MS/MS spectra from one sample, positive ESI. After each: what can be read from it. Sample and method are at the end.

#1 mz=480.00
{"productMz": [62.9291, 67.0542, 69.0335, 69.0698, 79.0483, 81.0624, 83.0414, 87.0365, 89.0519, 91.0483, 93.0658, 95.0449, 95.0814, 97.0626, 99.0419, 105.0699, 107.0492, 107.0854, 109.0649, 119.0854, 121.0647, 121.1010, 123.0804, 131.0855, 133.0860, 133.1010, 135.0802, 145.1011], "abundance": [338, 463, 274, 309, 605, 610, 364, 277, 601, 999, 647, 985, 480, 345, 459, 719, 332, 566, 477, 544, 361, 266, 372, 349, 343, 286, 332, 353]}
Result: Reads as inorganic or metal-containing ion. A better scan would help confirm this. RT = 6.8 min

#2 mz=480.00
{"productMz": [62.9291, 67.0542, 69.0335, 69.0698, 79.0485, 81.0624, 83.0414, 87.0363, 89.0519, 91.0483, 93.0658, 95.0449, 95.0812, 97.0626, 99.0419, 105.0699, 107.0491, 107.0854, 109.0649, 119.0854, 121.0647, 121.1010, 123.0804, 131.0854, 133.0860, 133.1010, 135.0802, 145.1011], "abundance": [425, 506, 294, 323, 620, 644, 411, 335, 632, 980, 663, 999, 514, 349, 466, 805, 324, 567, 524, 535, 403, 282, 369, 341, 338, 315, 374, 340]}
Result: Reads as inorganic or metal-containing ion. A better scan would help confirm this. RT = 6.8 min

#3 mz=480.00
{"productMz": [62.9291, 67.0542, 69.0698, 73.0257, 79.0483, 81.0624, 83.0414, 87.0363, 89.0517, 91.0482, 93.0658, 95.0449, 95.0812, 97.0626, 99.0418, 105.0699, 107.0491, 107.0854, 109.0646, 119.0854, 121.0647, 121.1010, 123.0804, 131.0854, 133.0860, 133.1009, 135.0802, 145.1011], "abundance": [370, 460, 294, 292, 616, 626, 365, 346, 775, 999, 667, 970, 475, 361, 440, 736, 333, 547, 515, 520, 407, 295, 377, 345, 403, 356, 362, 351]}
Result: Reads as inorganic or metal-containing ion. A better scan would help confirm this. RT = 6.8 min

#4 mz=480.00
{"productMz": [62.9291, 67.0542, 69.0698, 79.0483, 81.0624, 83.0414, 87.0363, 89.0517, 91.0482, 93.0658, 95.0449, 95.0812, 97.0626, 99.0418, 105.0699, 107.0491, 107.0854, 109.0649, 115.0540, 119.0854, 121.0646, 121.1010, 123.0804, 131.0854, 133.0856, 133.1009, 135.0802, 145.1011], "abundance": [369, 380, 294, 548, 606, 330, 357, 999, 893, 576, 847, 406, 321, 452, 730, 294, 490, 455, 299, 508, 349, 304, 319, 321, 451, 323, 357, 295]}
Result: Reads as inorganic or metal-containing ion. A better scan would help confirm this. RT = 6.8 min

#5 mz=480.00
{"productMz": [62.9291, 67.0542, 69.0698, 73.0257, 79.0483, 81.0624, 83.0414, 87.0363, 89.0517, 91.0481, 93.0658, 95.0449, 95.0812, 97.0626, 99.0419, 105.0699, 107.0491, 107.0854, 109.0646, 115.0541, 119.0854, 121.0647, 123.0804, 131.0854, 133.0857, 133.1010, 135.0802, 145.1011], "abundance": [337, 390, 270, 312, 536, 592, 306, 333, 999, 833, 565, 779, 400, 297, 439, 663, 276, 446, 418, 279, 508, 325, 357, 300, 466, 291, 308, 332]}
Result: Reads as inorganic or metal-containing ion. A better scan would help confirm this. RT = 6.8 min

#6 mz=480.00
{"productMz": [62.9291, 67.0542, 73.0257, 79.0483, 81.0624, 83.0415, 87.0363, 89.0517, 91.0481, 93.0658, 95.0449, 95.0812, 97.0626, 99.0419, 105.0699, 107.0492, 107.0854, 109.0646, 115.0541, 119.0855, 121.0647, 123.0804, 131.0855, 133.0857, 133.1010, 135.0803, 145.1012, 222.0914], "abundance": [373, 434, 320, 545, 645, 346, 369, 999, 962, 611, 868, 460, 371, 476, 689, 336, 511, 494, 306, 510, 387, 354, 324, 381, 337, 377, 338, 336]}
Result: Reads as inorganic or metal-containing ion. A better scan would help confirm this. RT = 6.8 min

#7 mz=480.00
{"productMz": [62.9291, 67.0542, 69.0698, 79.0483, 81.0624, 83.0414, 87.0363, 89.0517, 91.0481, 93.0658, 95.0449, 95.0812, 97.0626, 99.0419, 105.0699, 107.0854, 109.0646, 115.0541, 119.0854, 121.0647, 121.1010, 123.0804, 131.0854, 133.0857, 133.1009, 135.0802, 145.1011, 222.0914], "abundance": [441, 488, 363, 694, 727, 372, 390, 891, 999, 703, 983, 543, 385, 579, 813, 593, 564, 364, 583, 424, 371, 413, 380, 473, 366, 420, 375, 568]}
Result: Reads as inorganic or metal-containing ion. A better scan would help confirm this. RT = 6.8 min

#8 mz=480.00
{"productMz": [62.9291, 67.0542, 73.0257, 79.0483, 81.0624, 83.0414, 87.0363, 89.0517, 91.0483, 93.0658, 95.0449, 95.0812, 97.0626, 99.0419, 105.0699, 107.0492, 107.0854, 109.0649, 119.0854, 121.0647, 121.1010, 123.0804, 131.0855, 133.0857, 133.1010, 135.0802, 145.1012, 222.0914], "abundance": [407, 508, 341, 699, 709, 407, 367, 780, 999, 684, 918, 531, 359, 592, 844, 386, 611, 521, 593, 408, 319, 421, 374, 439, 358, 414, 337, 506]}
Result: Reads as inorganic or metal-containing ion. A better scan would help confirm this. RT = 6.8 min

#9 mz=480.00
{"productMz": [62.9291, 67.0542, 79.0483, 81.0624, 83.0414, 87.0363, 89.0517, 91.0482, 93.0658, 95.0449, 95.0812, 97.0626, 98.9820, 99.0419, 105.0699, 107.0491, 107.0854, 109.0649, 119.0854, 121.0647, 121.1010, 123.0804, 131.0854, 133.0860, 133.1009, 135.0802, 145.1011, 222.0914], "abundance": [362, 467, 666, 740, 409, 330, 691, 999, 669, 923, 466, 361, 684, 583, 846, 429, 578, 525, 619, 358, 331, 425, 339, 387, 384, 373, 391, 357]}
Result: Reads as inorganic or metal-containing ion. A better scan would help confirm this. RT = 6.8 min

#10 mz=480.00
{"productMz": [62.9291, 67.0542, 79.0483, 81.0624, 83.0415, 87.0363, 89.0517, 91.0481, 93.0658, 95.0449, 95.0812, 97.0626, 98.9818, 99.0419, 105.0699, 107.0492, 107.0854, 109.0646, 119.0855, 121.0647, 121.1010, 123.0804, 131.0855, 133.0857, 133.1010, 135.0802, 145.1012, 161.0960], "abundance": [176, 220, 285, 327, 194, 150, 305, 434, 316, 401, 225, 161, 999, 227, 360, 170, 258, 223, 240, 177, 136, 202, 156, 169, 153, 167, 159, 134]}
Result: Reads as inorganic or metal-containing ion. A better scan would help confirm this. RT = 6.8 min

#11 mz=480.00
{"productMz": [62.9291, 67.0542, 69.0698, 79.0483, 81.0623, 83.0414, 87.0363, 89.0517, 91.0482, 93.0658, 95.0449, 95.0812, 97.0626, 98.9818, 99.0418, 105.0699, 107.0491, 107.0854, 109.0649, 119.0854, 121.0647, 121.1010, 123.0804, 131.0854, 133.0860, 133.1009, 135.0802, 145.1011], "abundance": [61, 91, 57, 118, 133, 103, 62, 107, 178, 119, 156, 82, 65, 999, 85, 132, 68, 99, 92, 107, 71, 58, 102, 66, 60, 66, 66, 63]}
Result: Reads as inorganic or metal-containing ion. A better scan would help confirm this. RT = 6.8 min

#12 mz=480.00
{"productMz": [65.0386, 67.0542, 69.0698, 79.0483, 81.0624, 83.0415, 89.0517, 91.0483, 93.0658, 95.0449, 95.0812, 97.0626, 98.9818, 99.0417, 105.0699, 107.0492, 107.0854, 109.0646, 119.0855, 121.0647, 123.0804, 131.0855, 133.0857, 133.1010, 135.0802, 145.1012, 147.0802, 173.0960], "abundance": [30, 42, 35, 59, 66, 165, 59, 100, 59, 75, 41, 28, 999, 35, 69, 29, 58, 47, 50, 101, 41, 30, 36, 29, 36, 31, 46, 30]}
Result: Reads as inorganic or metal-containing ion. A better scan would help confirm this. RT = 6.9 min

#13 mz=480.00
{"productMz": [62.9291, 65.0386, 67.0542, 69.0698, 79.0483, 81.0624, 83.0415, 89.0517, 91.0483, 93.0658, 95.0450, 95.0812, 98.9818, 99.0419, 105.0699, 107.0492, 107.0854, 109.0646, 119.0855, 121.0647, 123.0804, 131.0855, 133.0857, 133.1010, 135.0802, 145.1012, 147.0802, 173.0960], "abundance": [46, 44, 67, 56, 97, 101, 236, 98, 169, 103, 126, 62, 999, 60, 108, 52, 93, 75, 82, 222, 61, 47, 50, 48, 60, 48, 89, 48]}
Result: Reads as inorganic or metal-containing ion. A better scan would help confirm this. RT = 6.9 min

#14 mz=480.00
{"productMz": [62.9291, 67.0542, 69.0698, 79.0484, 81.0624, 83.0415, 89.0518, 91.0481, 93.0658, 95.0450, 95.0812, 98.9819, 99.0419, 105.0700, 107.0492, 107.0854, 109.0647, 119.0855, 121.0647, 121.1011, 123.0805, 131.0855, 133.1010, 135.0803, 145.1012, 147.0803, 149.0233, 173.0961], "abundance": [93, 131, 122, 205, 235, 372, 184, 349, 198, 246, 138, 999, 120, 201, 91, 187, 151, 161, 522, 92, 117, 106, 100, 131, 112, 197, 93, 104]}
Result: Reads as inorganic or metal-containing ion. A better scan would help confirm this. RT = 6.9 min

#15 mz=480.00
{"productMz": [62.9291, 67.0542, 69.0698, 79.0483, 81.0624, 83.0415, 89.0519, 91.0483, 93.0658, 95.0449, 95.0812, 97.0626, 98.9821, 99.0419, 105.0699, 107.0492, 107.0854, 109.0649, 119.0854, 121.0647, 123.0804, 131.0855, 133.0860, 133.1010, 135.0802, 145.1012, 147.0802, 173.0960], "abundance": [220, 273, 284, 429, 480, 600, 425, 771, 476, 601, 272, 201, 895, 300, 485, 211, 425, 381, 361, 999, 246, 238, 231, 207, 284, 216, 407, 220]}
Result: Reads as inorganic or metal-containing ion. A better scan would help confirm this. RT = 6.9 min

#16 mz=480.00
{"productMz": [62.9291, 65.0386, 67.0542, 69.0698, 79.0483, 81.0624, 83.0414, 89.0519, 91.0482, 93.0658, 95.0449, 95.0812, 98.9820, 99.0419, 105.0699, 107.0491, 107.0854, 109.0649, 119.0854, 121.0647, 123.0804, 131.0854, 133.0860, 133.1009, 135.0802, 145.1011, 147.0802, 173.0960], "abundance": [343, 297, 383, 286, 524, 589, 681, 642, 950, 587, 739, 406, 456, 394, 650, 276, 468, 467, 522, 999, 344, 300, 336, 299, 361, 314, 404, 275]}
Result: Reads as inorganic or metal-containing ion. A better scan would help confirm this. RT = 6.9 min

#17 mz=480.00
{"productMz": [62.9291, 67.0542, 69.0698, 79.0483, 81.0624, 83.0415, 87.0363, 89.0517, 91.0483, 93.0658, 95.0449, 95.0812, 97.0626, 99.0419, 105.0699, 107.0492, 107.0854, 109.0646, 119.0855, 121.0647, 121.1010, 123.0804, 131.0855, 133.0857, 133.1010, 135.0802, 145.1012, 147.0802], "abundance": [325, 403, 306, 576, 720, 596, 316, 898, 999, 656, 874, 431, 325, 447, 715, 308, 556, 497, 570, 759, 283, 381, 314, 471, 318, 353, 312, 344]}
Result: Reads as inorganic or metal-containing ion. A better scan would help confirm this. RT = 6.9 min

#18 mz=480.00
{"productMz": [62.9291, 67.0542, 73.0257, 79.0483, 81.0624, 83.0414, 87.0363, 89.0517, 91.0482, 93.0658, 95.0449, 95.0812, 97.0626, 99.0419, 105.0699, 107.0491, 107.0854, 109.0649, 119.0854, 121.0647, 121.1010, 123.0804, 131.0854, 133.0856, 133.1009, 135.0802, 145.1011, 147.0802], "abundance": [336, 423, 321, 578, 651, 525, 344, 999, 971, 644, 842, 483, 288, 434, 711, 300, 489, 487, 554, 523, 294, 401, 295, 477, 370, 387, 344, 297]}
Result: Reads as inorganic or metal-containing ion. A better scan would help confirm this. RT = 6.9 min

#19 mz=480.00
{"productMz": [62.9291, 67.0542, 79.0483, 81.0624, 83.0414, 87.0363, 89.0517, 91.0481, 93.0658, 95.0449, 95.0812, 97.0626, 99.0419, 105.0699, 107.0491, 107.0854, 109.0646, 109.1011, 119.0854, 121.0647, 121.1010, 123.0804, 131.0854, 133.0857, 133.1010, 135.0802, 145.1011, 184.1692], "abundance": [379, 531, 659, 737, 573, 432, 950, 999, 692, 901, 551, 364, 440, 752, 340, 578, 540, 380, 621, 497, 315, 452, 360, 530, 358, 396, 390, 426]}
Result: Reads as inorganic or metal-containing ion. A better scan would help confirm this. RT = 6.9 min

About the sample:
Organism listed for the study: Water
Sample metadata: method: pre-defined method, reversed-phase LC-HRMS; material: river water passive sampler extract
